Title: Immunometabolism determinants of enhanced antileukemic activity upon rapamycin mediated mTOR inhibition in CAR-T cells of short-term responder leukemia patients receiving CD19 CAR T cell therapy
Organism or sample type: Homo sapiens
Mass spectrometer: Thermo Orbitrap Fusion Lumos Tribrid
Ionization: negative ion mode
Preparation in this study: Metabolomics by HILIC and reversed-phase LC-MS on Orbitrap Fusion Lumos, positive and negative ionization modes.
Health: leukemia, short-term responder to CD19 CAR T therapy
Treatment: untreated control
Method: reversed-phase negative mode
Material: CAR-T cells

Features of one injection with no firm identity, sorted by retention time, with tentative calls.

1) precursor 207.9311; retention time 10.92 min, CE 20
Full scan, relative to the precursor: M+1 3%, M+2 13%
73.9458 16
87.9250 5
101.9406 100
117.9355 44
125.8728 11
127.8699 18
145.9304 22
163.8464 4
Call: Reads as inorganic or metal-containing ion. Estimated probability 0.80.

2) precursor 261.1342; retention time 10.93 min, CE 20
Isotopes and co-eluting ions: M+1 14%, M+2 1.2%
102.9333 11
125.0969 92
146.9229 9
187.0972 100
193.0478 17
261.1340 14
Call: The ion is C12H21O6-. A better scan would help confirm this. Estimated probability 0.98.
Peak formulas, by exact mass: 261.1340: C12H21O6- (precursor); 187.0972: C9H15O4- loss of C3H6O2; 125.0969: C8H13O-

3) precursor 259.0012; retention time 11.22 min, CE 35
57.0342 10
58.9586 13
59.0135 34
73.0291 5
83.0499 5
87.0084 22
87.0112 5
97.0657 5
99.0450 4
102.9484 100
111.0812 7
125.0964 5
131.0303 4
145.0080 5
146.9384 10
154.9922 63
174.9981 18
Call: No annotation. The spectrum may be mixed.

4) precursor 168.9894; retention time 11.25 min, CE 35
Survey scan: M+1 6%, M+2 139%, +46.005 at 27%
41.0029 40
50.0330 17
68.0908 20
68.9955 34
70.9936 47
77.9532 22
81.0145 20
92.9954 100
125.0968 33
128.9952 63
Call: Tentative composition C3F7-. Much of the strong signal is not assigned to this ion.

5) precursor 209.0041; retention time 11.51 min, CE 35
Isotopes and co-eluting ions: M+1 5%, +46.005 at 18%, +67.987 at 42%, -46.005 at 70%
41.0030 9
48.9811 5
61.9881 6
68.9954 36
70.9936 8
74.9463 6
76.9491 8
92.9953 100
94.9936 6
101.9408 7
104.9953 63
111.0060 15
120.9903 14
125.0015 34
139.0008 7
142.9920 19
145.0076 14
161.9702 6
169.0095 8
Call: Tentative composition C5H3F6O2-. Estimated probability 0.51.
Peak formulas, by exact mass: 145.0076: C4H2F5- loss of CHFO2; 142.9920: C4F5- loss of CH3FO2; 139.0008: C4H2F3O2- loss of CHF3; 125.0015: C4HF4- loss of CH2F2O2; 120.9903: C4F3O- loss of CH3F3O; 111.0060: C3H2F3O- loss of C2HF3O; 104.9953: C4F3-; 92.9953: C3F3-; 70.9936: C3FO-; 68.9954: CF3-; 41.0030: C2HO-

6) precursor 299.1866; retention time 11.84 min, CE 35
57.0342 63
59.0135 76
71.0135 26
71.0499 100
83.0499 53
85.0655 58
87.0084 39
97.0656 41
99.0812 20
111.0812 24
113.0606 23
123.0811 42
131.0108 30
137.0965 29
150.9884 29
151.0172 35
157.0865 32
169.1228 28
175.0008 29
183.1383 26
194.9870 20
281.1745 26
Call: Ion C16H27O5-, likely [M-H]- of C16H28O5; structure open. Estimated probability 0.89. The spectrum may be mixed.
Peak formulas, by exact mass: 281.1745: C16H25O4- loss of H2O; 183.1383: C11H19O2-; 169.1228: C10H17O2-; 157.0865: C8H13O3-; 137.0965: C9H13O-; 123.0811: C8H11O-; 113.0606: C6H9O2-; 111.0812: C7H11O-; 99.0812: C6H11O-; 97.0656: C6H9O-; 87.0084: C3H3O3-; 85.0655: C5H9O-; 83.0499: C5H7O-; 71.0499: C4H7O-; 71.0135: C3H3O2-; 59.0135: C2H3O2-; 57.0342: C3H5O-

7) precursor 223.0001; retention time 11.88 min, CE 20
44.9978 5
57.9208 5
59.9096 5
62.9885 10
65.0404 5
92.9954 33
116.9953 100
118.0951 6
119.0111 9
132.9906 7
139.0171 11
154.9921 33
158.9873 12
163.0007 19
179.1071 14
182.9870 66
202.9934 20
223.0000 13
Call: Tentative composition C6H2F7O-. Estimated probability 0.66. The spectrum may be mixed.
Peak formulas, by exact mass: 223.0000: C6H2F7O- (precursor); 202.9934: C6HF6O- loss of HF; 158.9873: C4F5O- loss of C2H2F2; 154.9921: C5F5- loss of CH2F2O; 119.0111: C5H2F3-; 116.9953: C5F3-; 92.9954: C3F3-

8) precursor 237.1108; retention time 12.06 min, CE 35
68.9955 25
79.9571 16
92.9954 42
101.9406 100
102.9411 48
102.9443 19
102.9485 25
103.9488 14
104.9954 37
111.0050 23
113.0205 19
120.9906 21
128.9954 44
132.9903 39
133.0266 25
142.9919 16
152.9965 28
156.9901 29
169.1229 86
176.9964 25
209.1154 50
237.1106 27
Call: The ion is C11H18NaO4-. This ion alone may not settle the call. Much of the strong signal is not assigned to this ion. The spectrum may be mixed.
